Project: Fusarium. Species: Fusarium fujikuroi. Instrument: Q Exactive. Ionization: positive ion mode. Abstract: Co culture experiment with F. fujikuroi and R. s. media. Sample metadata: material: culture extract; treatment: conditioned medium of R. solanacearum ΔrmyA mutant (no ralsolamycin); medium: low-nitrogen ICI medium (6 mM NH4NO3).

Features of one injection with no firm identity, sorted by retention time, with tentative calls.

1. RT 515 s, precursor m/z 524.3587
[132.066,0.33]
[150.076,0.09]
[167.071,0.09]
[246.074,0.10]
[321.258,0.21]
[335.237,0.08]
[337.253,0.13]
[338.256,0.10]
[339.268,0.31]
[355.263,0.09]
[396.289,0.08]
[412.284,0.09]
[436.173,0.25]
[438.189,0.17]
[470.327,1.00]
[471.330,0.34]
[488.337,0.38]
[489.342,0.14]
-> C29H50NO7+; most likely C29H49NO7 as [M+H]+. No structure assigned. Likely class: Steroids and steroid derivatives. Estimated probability 0.90.
Assigned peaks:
132.066 C5H10NO3+
150.076 C5H12NO4+
167.071 C9H11O3+
246.074 C10H14O7+•
338.256 C16H36NO6+ (loss of C13H14O)
470.327 C29H44NO4+ (loss of 3 H2O)
488.337 C29H46NO5+ (loss of 2 H2O)
Ranked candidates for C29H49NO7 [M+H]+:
CC(CCC(=O)NCC(=O)OCC(O)CO)C1CCC2C3CCC4CC(O)CCC4(C)C3CC(O)C12C (in silico), p=21%
not listed, p=79%

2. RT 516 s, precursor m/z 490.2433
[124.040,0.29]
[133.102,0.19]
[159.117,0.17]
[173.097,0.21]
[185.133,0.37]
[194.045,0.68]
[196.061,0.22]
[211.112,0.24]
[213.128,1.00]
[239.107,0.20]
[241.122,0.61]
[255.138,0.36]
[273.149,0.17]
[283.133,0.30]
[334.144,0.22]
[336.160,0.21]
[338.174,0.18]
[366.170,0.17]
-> C26H36NO8+; most likely C26H35NO8 as [M+H]+. No structure assigned. Estimated probability 0.83.
Assigned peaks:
124.040 C6H6NO2+
133.102 C10H13+
159.117 C12H15+
173.097 C12H13O+
185.133 C14H17+
194.045 C9H8NO4+
196.061 C9H10NO4+
211.112 C15H15O+
213.128 C15H17O+
239.107 C16H15O2+
241.122 C16H17O2+
255.138 C17H19O2+
273.149 C17H21O3+
283.133 C18H19O3+
334.144 C18H22O6+•
336.160 C18H24O6+•
338.174 C18H26O6+•
366.170 C19H26O7+•

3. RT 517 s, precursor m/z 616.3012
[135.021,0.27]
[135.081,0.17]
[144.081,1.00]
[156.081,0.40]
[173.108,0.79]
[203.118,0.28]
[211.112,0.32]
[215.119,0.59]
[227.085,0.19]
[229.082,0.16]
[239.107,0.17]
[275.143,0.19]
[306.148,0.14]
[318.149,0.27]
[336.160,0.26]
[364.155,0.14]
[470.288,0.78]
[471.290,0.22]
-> Small ions: 173.108 C11H13N2+, 156.081 C11H10N+, 144.081 C10H10N+. Formula: undetermined. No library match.

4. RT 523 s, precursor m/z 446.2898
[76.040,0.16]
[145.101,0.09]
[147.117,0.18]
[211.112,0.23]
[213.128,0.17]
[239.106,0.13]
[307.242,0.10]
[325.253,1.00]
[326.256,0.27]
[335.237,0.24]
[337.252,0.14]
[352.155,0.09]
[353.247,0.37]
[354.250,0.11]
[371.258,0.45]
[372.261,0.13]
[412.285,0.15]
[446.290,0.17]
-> Best ion formula, uncertain: C26H40NO5+. Estimated probability 0.72.
Assigned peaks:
76.040 C2H6NO2+
145.101 C11H13+
147.117 C11H15+
211.112 C15H15O+
213.128 C15H17O+
307.242 C23H31+ (loss of C3H9NO5)
325.253 C23H33O+ (loss of C3H7NO4)
335.237 C24H31O+ (loss of C2H9NO4)
353.247 C24H33O2+ (loss of C2H7NO3)
371.258 C24H35O3+ (loss of C2H5NO2)
446.290 C26H40NO5+ precursor

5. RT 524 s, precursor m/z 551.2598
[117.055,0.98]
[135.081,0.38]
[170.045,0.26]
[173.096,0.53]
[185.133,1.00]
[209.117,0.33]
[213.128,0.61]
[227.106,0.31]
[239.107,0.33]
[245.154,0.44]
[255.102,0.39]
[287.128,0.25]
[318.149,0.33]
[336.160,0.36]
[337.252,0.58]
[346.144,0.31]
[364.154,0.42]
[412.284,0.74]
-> Small ions: 135.081 C9H11O+, 117.055 C5H9O3+. Formula: undetermined. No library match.

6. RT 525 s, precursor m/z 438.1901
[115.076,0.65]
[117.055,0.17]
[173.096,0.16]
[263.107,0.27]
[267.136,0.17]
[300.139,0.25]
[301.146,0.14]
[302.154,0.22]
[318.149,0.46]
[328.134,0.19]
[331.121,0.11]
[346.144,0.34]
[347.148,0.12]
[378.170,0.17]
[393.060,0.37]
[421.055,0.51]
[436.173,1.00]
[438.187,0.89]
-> Losses from the precursor: C2H4O2 to 378.170. Small ions: 117.055 C5H9O3+, 115.076 C6H11O2+. Formula: undetermined. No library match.

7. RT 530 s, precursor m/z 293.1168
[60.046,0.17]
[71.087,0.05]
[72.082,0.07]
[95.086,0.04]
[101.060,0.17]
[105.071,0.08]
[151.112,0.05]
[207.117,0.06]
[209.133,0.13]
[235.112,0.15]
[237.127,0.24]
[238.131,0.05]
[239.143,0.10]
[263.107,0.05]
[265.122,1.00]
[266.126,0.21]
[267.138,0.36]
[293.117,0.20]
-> Best ion formula, uncertain: C19H17O3+. May be an in-source fragment. Estimated probability 0.89.
Assigned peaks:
95.086 C7H11+ (loss of C12H6O3)
101.060 C5H9O2+ (loss of C14H8O)
105.071 C8H9+ (loss of C11H8O3)
207.117 C16H15+ (loss of C3H2O3)
209.133 C16H17+ (loss of C3O3)
235.112 C17H15O+ (loss of C2H2O2)
237.127 C17H17O+ (loss of C2O2)
263.107 C18H15O2+ (loss of CH2O)
265.122 C18H17O2+ (loss of CO)
293.117 C19H17O3+ precursor

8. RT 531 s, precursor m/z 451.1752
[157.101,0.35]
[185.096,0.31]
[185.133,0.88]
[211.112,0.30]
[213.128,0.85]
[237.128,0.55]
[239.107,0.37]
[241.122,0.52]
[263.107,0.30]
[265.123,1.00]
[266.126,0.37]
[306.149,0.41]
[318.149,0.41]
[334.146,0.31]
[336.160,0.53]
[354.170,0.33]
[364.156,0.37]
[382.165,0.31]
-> Small ions: 157.101 C12H13+. Formula: undetermined. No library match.

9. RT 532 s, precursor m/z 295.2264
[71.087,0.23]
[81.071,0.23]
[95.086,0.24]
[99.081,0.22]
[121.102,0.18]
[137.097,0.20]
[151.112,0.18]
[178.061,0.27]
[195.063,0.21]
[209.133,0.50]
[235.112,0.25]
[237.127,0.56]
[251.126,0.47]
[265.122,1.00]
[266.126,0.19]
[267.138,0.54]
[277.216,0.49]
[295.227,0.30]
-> Composition C18H31O3+; not identified further.

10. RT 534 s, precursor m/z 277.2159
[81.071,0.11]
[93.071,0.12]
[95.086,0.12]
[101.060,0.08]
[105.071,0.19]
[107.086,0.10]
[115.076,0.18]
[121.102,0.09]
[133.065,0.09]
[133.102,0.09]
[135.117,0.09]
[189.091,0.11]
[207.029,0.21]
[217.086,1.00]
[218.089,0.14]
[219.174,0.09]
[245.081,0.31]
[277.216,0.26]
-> Composition C18H29O2+; not identified further. Some main peaks are unassigned, so the spectrum may be mixed.

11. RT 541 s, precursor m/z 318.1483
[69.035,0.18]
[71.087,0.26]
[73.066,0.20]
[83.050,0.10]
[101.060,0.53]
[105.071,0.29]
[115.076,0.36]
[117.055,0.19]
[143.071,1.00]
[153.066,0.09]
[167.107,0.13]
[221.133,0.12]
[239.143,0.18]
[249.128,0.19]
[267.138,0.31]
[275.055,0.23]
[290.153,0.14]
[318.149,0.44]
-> Best ion formula, uncertain: C21H20NO2+. This scan alone may not settle the call.

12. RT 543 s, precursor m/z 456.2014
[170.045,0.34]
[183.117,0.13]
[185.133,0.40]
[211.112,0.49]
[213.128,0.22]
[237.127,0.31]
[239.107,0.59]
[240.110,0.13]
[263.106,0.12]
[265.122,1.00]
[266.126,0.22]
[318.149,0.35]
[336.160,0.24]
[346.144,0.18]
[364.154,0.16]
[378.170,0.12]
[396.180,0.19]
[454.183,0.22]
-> C25H30NO7+; most likely C25H29NO7 as [M+H]+. No structure assigned. Estimated probability 0.80.
Assigned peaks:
170.045 C7H8NO4+
183.117 C14H15+
185.133 C14H17+
211.112 C15H15O+
213.128 C15H17O+
237.127 C17H17O+
239.107 C16H15O2+
265.122 C18H17O2+ (loss of C7H13NO5)
318.149 C21H20NO2+ (loss of C4H10O5)
336.160 C21H22NO3+ (loss of C4H8O4)
346.144 C22H20NO3+ (loss of C3H10O4)
364.154 C22H22NO4+ (loss of C3H8O3)
378.170 C20H26O7+•

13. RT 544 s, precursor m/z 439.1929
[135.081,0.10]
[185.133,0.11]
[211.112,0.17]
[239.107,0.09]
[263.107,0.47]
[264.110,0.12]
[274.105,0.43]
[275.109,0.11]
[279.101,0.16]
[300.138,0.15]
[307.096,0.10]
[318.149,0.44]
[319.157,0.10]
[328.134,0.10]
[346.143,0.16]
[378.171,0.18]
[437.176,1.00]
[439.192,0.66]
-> Small ions: 135.081 C9H11O+. Formula: undetermined. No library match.

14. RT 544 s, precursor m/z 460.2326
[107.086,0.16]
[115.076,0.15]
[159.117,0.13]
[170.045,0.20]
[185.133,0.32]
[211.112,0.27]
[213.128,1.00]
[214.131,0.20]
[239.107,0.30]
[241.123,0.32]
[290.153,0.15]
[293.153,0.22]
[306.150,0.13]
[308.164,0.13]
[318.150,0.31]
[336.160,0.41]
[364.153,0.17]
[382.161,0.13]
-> [M+H]+ of C25H33NO7; a weak lead is Lankacidin C, CC(=O)C(=O)NC1C=C(C)C=CC(O)CC=C(C)C=CC(O)CC2OC(=O)C1(C)C(=O)C2C or something close to it. Estimated probability 0.64.
Assigned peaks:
107.086 C8H11+
115.076 C6H11O2+
159.117 C12H15+
170.045 C7H8NO4+
185.133 C14H17+
211.112 C15H15O+
213.128 C15H17O+
239.107 C16H15O2+
241.123 C16H17O2+
290.153 C17H22O4+•
293.153 C20H21O2+ (loss of C5H13NO5)
308.164 C20H22NO2+ (loss of C5H12O5)
364.153 C19H24O7+•
Ranked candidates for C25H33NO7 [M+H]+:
Lankacidin C, CC(=O)C(=O)NC1C=C(C)C=CC(O)CC=C(C)C=CC(O)CC2OC(=O)C1(C)C(=O)C2C, p=43%
not listed, p=57%

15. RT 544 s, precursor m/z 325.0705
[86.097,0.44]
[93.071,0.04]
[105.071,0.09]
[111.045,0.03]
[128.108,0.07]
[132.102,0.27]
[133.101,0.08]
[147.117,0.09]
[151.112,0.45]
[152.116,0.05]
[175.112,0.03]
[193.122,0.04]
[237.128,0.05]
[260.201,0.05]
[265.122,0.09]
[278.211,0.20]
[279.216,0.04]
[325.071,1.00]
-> Small ions: 132.102 C6H14NO2+, 128.108 C7H14NO+, 111.045 C6H7O2+, 105.071 C8H9+, 93.071 C7H9+, 86.097 C5H12N+. Commonly read as 86.097 (leucine or isoleucine immonium), though other structures fit. Formula: undetermined. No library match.

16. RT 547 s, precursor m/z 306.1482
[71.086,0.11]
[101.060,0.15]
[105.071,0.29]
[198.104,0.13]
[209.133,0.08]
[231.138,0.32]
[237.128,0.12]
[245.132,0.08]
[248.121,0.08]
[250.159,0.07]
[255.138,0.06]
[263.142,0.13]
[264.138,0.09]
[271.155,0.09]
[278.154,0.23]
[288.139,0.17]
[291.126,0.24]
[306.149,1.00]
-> Best ion formula, uncertain: C20H20NO2+. May be an in-source fragment. Estimated probability 0.77.
Assigned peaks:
71.086 C5H11+
101.060 C5H9O2+
105.071 C8H9+
198.104 C14H14O+•
209.133 C16H17+ (loss of C4H3NO2)
237.128 C17H17O+ (loss of C3H3NO)
245.132 C19H17+ (loss of CH3NO2)
248.121 C18H16O+•
250.159 C18H20N+ (loss of C2O2)
264.138 C18H18NO+ (loss of C2H2O)
278.154 C19H20NO+ (loss of CO)
288.139 C20H18NO+ (loss of H2O)
291.126 C19H17NO2+•
306.149 C20H20NO2+ precursor

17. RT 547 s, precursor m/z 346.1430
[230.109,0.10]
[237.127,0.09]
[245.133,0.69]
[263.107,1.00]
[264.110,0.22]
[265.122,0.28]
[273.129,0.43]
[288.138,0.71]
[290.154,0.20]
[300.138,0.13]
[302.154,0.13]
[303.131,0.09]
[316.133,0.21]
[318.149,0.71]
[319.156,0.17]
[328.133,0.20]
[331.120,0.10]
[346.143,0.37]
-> Best ion formula, uncertain: C22H20NO3+. This ion alone may not settle the call. Estimated probability 0.74.
Assigned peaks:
245.133 C19H17+ (loss of C3H3NO3)
263.107 C18H15O2+ (loss of C4H5NO)
265.122 C18H17O2+ (loss of C4H3NO)
273.129 C20H17O+ (loss of C2H3NO2)
288.138 C20H18NO+ (loss of C2H2O2)
290.154 C20H20NO+ (loss of C2O2)
300.138 C21H18NO+ (loss of CH2O2)
302.154 C21H20NO+ (loss of CO2)
316.133 C21H18NO2+ (loss of CH2O)
318.149 C21H20NO2+ (loss of CO)
328.133 C22H18NO2+ (loss of H2O)
331.120 C21H17NO3+•
346.143 C22H20NO3+ precursor

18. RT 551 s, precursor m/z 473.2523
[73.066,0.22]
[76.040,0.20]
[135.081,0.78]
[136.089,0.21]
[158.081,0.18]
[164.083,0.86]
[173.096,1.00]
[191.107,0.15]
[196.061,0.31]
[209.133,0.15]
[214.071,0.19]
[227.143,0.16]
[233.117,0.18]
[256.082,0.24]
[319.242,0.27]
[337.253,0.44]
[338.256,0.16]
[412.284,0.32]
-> Best ion formula, uncertain: C27H37O7+. Likely class: Benzene and substituted derivatives. Estimated probability 0.89.
Assigned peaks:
73.066 C4H9O+
135.081 C9H11O+
136.089 C9H12O+•
164.083 C10H12O2+•
173.096 C12H13O+
191.107 C12H15O2+
209.133 C16H17+
227.143 C16H19O+
233.117 C14H17O3+
319.242 C24H31+ (loss of C3H6O7)
337.253 C24H33O+ (loss of C3H4O6)

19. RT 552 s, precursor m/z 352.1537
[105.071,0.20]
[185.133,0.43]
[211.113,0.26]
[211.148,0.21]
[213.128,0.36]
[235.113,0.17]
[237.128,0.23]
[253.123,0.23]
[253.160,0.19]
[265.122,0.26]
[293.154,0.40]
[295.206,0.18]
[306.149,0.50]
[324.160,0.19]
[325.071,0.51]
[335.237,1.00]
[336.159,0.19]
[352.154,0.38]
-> Composition C21H22NO4+; not identified further. Estimated probability 0.97.
Assigned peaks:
105.071 C8H9+
185.133 C14H17+ (loss of C7H5NO4)
211.113 C15H15O+ (loss of C6H7NO3)
211.148 C16H19+ (loss of C5H3NO4)
213.128 C15H17O+ (loss of C6H5NO3)
235.113 C17H15O+ (loss of C4H7NO3)
237.128 C17H17O+ (loss of C4H5NO3)
253.123 C17H17O2+ (loss of C4H5NO2)
253.160 C18H21O+ (loss of C3HNO3)
265.122 C18H17O2+ (loss of C3H5NO2)
293.154 C20H21O2+ (loss of CHNO2)
306.149 C20H20NO2+ (loss of CH2O2)
324.160 C20H22NO3+ (loss of CO)
352.154 C21H22NO4+ precursor

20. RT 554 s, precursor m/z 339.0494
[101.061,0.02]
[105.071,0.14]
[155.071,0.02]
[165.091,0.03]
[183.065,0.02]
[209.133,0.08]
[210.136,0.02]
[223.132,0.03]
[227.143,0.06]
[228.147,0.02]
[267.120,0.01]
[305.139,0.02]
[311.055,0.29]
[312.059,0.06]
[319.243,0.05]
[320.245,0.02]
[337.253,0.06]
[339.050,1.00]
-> Losses from the precursor: CO to 311.055. Small ions: 155.071 C8H11O3+, 105.071 C8H9+, 101.061 C5H9O2+. Ranked ion formulas (unconfirmed): C18H11O7+ 0.25. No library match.

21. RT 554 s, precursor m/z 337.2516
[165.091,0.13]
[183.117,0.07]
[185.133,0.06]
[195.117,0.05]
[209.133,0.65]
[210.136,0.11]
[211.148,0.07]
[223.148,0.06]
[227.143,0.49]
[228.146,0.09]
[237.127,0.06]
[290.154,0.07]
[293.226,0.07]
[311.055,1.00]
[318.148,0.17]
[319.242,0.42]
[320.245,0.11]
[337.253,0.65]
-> Best ion formula, uncertain: C24H33O+. This scan alone may not settle the call. Estimated probability 0.82.
Assigned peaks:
183.117 C14H15+ (loss of C10H18O)
185.133 C14H17+ (loss of C10H16O)
195.117 C15H15+ (loss of C9H18O)
209.133 C16H17+ (loss of C8H16O)
211.148 C16H19+ (loss of C8H14O)
227.143 C16H19O+ (loss of C8H14)
237.127 C17H17O+ (loss of C7H16)
319.242 C24H31+ (loss of H2O)
337.253 C24H33O+ precursor
Ranked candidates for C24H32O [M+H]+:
C=CC(O)c1c(CCC(C(=C)C)=C(C)C)c2c(c3c1CC3)CCCC2, p=10%
C=C1C=C2C(C)=CC3C4CCC(C(C)=O)C4(C)CCC3C2(C)C2CC12, p=4%
not listed, p=86%

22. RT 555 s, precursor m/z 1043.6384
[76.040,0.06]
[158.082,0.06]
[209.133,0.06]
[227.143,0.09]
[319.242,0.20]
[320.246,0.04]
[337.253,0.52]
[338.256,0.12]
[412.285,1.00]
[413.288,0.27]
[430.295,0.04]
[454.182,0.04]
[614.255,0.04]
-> Small ions: 158.082 C7H12NO3+, 76.040 C2H6NO2+. Formula: undetermined. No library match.

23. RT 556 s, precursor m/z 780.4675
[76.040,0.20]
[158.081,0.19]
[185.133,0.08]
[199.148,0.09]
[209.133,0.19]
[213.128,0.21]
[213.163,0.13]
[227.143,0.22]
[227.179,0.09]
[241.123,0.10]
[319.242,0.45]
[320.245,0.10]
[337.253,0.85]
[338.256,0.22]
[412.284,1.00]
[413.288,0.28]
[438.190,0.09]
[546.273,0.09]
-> Small ions: 76.040 C2H6NO2+. Formula: undetermined. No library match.

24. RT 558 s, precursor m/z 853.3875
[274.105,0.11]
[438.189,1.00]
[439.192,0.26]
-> Best ion formula, uncertain: C46H58N2NaO12+. This ion alone may not settle the call. Estimated probability 0.70.
Assigned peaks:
274.105 C13H17NNaO4+

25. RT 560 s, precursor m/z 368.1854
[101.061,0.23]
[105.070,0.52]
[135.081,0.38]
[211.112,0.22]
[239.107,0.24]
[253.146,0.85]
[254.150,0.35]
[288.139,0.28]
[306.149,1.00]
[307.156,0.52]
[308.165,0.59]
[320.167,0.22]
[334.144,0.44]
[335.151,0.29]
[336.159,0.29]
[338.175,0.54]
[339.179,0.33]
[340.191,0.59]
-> C22H26NO4+; most likely C22H25NO4 as [M+H]+. No structure assigned. Estimated probability 0.83.
Assigned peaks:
101.061 C5H9O2+
105.070 C8H9+
135.081 C9H11O+
211.112 C15H15O+ (loss of C7H11NO3)
239.107 C16H15O2+ (loss of C6H11NO2)
288.139 C20H18NO+ (loss of C2H8O3)
306.149 C20H20NO2+ (loss of C2H6O2)
308.165 C20H22NO2+ (loss of C2H4O2)
334.144 C21H20NO3+ (loss of CH6O)
336.159 C21H22NO3+ (loss of CH4O)
338.175 C21H24NO3+ (loss of CH2O)
340.191 C21H26NO3+ (loss of CO)
